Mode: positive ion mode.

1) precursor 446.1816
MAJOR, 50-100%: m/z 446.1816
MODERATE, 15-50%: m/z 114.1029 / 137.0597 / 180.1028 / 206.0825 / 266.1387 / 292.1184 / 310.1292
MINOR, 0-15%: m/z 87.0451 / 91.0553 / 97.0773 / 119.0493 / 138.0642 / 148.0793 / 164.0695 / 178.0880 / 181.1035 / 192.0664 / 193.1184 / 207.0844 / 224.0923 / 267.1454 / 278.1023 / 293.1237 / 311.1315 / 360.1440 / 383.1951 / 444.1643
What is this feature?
Ion formula probably C23H28NO8+. This scan alone may not settle the call. RT 218 s.
Structure candidates, most likely first: O=C(C=Cc1ccc(OC2OC(CO)C(O)C(O)C2O)cc1)NCCc1ccc(O)cc1 as [M+H]+ 0.22; O=C(C=Cc1ccc(O)cc1)NCCc1ccc(OC2OC(CO)C(O)C(O)C2O)cc1 as [M+H]+ 0.20; O=C(C=Cc1ccc(O)cc1)OC1C(O)C(CO)OC2OCC(c3ccccc3)OC21 as [M+NH4]+ 0.04; none of these 0.54
Fragment ions: 87.0451: C4H7O2+; 91.0553: C7H7+; 119.0493: C8H7O+; 178.0880: C10H12NO2+; 180.1028: C10H14NO2+; 192.0664: C10H10NO3+; 206.0825: C11H12NO3+; 224.0923: C11H14NO4+; 292.1184: C15H18NO5+ (C8H10O3 lost); 310.1292: C15H20NO6+ (C8H8O2 lost); 446.1816: C23H28NO8+ (precursor)

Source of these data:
Source given for the study: food metagenome
Instrument: maXis
Sample: food category: food_source_plant; extract: ethanol-water (19:1); setting: solid material, frozen; material: Olives_NFS; method: C18 reverse phase UHPLC, ESI positive, Bruker maXis impact HD
Title: GFOP - Food - Beverage - Data set 1
Tags: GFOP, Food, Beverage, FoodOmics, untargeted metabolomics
